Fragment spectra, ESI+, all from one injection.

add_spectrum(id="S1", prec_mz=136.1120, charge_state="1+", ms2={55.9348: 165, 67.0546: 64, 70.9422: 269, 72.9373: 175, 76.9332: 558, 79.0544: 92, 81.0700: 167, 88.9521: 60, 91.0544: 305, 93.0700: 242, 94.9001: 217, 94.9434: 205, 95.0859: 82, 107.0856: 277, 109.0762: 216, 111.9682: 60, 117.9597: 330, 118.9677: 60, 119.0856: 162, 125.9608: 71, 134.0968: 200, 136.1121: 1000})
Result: Composition C9H14N+; not identified further. Observed at 354 s.

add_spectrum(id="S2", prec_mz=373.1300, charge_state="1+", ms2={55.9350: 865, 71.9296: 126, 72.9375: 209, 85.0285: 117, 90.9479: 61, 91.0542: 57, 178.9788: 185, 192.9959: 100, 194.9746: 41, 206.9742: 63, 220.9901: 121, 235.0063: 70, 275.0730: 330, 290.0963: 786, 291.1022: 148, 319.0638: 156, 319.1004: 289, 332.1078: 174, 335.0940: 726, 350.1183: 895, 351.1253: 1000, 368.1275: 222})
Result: Reads as iron adduct ion (FeC17H28NO3Na+). Observed at 355 s.

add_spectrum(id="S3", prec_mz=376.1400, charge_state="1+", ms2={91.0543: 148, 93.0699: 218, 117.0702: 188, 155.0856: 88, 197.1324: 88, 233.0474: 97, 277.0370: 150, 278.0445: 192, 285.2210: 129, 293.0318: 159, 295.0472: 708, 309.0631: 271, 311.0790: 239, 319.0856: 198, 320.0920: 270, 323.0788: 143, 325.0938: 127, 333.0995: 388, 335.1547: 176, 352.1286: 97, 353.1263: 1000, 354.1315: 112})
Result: Fragments with one fitting formula: 155.0856 C12H11+, 117.0702 C9H9+, 93.0699 C7H9+, 91.0543 C7H7+. Observed at 355 s.

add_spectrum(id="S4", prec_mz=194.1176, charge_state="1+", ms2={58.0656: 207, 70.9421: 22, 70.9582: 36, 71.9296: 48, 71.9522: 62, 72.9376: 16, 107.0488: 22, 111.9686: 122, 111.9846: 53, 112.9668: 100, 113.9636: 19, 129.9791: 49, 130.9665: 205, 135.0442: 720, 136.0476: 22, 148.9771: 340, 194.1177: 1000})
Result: [M]+ of C11H16NO2; best candidate, uncertain: (4-carboxyphenyl)methyl-trimethylazanium, C[N+](C)(C)Cc1ccc(C(=O)O)cc1. Observed at 356 s.
Annotated peaks: 58.0656 = C3H8N+; 135.0442 = C8H7O2+ (C3H9N lost); 194.1177 = C11H16NO2+ (precursor)
Ranked candidates for C11H16NO2 [M]+: (4-carboxyphenyl)methyl-trimethylazanium, C[N+](C)(C)Cc1ccc(C(=O)O)cc1 52%; something else 48%

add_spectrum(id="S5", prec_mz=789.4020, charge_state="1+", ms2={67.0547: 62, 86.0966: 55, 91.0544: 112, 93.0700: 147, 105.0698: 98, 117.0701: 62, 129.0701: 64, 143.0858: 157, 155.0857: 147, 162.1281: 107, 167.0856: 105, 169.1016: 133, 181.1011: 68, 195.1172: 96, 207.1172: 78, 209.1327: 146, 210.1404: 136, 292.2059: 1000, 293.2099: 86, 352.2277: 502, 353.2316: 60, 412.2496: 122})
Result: Fragments with one fitting formula: 169.1016 C13H13+, 162.1281 C11H16N+, 155.0857 C12H11+, 143.0858 C11H11+, 129.0701 C10H9+, 117.0701 C9H9+, 105.0698 C8H9+, 93.0700 C7H9+, 91.0544 C7H7+, 86.0966 C5H12N+, 67.0547 C5H7+. Observed at 356 s.

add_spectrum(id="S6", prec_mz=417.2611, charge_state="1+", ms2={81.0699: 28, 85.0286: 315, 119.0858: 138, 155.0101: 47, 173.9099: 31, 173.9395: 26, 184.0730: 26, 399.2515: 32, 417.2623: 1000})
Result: Tentative composition C23H38NaO5+. This scan alone may not settle the call. Observed at 358 s.
Annotated peaks: 81.0699 = C6H9+; 85.0286 = C4H5O2+; 119.0858 = C9H11+; 399.2515 = C23H36NaO4+ (H2O lost); 417.2623 = C23H38NaO5+ (precursor)

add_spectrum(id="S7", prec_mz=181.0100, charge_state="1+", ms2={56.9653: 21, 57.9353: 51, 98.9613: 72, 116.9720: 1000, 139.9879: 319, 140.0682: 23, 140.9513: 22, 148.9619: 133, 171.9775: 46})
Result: Likely inorganic or metal-containing ion. Observed at 358 s.

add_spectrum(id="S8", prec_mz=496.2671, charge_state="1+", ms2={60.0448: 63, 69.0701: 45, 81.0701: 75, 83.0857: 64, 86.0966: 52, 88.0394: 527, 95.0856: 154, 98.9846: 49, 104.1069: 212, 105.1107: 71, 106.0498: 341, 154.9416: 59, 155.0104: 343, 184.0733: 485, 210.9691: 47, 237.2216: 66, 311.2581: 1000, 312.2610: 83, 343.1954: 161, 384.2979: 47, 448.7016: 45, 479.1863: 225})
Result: A weak lead: LPS 16:1, C22H42NO9P, [M+H]+. Observed at 358 s.
Annotated peaks: 60.0448 = C2H6NO+; 69.0701 = C5H9+; 81.0701 = C6H9+; 83.0857 = C6H11+; 86.0966 = C5H12N+; 88.0394 = C3H6NO2+; 95.0856 = C7H11+; 98.9846 = H4O4P+; 104.1069 = C5H14NO+; 106.0498 = C3H8NO3+; 155.0104 = C3H8O5P+; 184.0733 = C5H15NO4P+; 237.2216 = C16H29O+; 311.2581 = C19H35O3+

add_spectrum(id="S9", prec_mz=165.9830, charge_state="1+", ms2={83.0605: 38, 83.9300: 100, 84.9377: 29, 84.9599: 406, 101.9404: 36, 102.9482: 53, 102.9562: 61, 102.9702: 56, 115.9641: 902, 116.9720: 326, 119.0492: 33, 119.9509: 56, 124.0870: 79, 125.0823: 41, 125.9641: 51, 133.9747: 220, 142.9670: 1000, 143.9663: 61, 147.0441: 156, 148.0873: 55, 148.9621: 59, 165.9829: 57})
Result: Likely inorganic or metal-containing ion. Observed at 359 s.

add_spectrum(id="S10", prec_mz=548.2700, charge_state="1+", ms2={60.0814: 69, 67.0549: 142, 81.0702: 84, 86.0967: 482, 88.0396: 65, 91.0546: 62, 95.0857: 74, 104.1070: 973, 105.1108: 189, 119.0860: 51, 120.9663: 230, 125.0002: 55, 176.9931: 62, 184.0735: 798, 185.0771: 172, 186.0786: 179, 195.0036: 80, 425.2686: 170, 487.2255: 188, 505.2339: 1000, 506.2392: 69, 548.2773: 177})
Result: Fragments with one fitting formula: 119.0860 C9H11+, 104.1070 C5H14NO+, 95.0857 C7H11+, 91.0546 C7H7+, 88.0396 C3H6NO2+, 86.0967 C5H12N+, 81.0702 C6H9+, 67.0549 C5H7+, 60.0814 C3H10N+. Observed at 361 s.

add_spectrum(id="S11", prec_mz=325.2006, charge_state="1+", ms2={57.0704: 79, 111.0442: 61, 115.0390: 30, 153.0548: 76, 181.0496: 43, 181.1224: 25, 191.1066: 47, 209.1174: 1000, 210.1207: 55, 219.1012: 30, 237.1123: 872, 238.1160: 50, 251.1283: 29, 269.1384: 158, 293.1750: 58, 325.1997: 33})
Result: C18H29O5+; most likely C18H28O5 as [M+H]+. No structure assigned. Observed at 361 s.
Annotated peaks: 57.0704 = C4H9+; 111.0442 = C6H7O2+; 153.0548 = C8H9O3+; 181.0496 = C9H9O4+; 191.1066 = C12H15O2+; 209.1174 = C12H17O3+; 237.1123 = C13H17O4+ (C5H12O lost); 269.1384 = C14H21O5+ (C4H8 lost); 293.1750 = C17H25O4+ (CH4O lost); 325.1997 = C18H29O5+ (precursor)

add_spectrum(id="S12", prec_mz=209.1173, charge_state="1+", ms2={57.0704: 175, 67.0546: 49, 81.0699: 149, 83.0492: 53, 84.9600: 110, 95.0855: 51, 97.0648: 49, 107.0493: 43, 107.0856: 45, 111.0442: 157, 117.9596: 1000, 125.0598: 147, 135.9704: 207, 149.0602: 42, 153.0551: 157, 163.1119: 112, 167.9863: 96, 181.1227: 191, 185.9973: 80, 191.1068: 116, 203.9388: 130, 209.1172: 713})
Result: Tentative composition C12H17O3+. Observed at 361 s.

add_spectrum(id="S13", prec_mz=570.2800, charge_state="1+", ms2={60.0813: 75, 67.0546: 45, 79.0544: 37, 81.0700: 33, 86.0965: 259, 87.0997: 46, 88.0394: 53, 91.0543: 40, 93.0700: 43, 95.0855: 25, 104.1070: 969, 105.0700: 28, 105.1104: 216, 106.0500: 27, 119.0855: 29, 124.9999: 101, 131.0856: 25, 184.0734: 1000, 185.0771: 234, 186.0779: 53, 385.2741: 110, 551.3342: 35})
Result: A weak lead: LPS 22:6, C28H44NO9P, [M+H]+. Observed at 362 s.
Annotated peaks: 60.0813 = C3H10N+; 67.0546 = C5H7+; 86.0965 = C5H12N+; 88.0394 = C3H6NO2+; 91.0543 = C7H7+; 93.0700 = C7H9+; 104.1070 = C5H14NO+; 124.9999 = C2H6O4P+; 184.0734 = C5H15NO4P+; 385.2741 = C25H37O3+

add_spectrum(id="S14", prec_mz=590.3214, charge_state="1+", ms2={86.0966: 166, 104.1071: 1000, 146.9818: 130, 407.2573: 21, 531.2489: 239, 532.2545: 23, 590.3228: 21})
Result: A weak lead: LPC 22:6, C30H50NO7P, [M+Na]+. Observed at 363 s.
Annotated peaks: 86.0966 = C5H12N+; 104.1071 = C5H14NO+; 146.9818 = C2H5NaO4P+; 531.2489 = C27H41NaO7P+ (C3H9N lost); 590.3228 = C30H50NNaO7P+ (precursor)

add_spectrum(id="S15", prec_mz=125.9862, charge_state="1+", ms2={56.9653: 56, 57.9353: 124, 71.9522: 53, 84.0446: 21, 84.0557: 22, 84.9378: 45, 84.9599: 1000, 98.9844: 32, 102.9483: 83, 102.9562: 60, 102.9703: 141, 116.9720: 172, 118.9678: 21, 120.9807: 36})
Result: Likely inorganic or metal-containing ion. Observed at 365 s.

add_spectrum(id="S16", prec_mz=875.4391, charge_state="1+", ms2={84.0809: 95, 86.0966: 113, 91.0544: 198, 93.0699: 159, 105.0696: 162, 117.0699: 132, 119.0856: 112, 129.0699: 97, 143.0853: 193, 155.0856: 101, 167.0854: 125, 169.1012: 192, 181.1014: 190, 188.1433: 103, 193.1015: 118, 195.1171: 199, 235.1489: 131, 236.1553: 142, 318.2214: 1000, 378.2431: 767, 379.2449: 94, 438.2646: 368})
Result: Fragments with one fitting formula: 169.1012 C13H13+, 155.0856 C12H11+, 143.0853 C11H11+, 129.0699 C10H9+, 119.0856 C9H11+, 117.0699 C9H9+, 105.0696 C8H9+, 93.0699 C7H9+, 91.0544 C7H7+, 86.0966 C5H12N+, 84.0809 C5H10N+. Observed at 367 s.

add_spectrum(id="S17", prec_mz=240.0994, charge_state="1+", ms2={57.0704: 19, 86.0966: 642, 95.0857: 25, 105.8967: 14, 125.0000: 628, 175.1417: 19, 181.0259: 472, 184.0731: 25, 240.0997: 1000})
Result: [M]+ of C8H19NO5P; a weak lead is C[N+](C)(C)CCOP(=O)(O)OCCC=O or something close to it. Class: Organic phosphoric acids and derivatives. Observed at 367 s.
Annotated peaks: 86.0966 = C5H12N+; 125.0000 = C2H6O4P+; 181.0259 = C5H10O5P+ (C3H9N lost); 240.0997 = C8H19NO5P+ (precursor)
Ranked candidates: Glycero-3-phosphocholine, C[N+](C)(C)CCOP(=O)([O-])OCC(O)CO as [M+H-H2O]+ 30%; C[N+](C)(C)CCOP(=O)(O)OCCC=O as [M]+ 21%; C[N+](C)(C)CCOP(=O)([O-])OCC1CO1 as [M+H]+ 6%; 2-oxopropyl 2-(trimethylazaniumyl)ethyl phosphate, CC(=O)COP(=O)([O-])OCC[N+](C)(C)C as [M]+ 6%; something else 37%

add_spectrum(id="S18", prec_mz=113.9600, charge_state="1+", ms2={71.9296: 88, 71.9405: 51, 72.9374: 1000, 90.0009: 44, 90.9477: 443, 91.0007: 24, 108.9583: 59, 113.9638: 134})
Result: Likely inorganic or metal-containing ion. Observed at 367 s.

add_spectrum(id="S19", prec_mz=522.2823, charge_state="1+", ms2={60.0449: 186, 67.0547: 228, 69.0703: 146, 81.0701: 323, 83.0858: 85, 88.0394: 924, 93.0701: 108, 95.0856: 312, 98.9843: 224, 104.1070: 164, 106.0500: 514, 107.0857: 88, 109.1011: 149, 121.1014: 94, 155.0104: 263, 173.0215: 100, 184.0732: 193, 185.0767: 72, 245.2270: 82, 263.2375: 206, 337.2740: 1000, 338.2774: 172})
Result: A weak lead: LPS 18:2, C24H44NO9P, [M+H]+. Observed at 368 s.
Annotated peaks: 60.0449 = C2H6NO+; 67.0547 = C5H7+; 69.0703 = C5H9+; 81.0701 = C6H9+; 83.0858 = C6H11+; 88.0394 = C3H6NO2+; 93.0701 = C7H9+; 95.0856 = C7H11+; 98.9843 = H4O4P+; 104.1070 = C5H14NO+; 106.0500 = C3H8NO3+; 107.0857 = C8H11+; 109.1011 = C8H13+; 121.1014 = C9H13+; 155.0104 = C3H8O5P+; 173.0215 = C3H10O6P+; 184.0732 = C5H15NO4P+; 245.2270 = C18H29+; 263.2375 = C18H31O+; 337.2740 = C21H37O3+

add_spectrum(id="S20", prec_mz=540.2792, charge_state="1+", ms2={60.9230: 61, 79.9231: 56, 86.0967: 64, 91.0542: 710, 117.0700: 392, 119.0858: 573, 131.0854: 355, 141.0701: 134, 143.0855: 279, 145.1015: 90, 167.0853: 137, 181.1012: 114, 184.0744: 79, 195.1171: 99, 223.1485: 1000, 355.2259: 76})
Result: C27H42NO10+; most likely C27H38O10 as [M+NH4]+. No structure assigned. Observed at 368 s.
Annotated peaks: 91.0542 = C7H7+; 117.0700 = C9H9+; 119.0858 = C9H11+; 131.0854 = C10H11+; 141.0701 = C11H9+; 143.0855 = C11H11+; 145.1015 = C11H13+; 167.0853 = C13H11+; 181.1012 = C14H13+; 195.1171 = C15H15+; 223.1485 = C17H19+; 355.2259 = C23H31O3+

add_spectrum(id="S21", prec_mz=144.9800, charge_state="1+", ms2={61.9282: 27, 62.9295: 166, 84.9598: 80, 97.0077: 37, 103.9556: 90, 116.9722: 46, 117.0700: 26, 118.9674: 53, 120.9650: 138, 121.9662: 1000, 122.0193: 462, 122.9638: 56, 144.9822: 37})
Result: Likely inorganic or metal-containing ion. Observed at 368 s.

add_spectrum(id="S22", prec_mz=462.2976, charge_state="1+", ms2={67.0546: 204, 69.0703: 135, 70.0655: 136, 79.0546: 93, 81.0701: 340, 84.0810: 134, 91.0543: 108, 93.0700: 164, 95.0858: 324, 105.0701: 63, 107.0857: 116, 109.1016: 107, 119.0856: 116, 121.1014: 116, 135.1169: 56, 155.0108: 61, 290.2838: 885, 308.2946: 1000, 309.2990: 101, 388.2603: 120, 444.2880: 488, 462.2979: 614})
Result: Likely the lipid LPE O-18:3 (C23H44NO6P, [M+H]+). Observed at 368 s.
Annotated peaks: 67.0546 = C5H7+; 69.0703 = C5H9+; 70.0655 = C4H8N+; 79.0546 = C6H7+; 81.0701 = C6H9+; 84.0810 = C5H10N+; 91.0543 = C7H7+; 93.0700 = C7H9+; 95.0858 = C7H11+; 105.0701 = C8H9+; 107.0857 = C8H11+; 109.1016 = C8H13+; 119.0856 = C9H11+; 121.1014 = C9H13+; 135.1169 = C10H15+; 155.0108 = C3H8O5P+; 290.2838 = C20H36N+; 308.2946 = C20H38NO+; 388.2603 = C20H39NO4P+ (C3H6O2 lost); 444.2880 = C23H43NO5P+ (H2O lost); 462.2979 = C23H45NO6P+ (precursor)

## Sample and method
Species: Mus musculus
Acquired on: Q Exactive
Study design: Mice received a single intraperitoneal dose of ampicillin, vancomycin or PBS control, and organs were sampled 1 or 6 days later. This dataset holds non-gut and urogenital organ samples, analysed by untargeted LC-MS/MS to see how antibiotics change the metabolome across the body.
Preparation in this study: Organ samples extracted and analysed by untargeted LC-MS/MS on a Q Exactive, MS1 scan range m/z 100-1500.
Sex: female
Material: lung
Title: ABX 3D Mouse Plates 22-28
Tags: 3DMouse
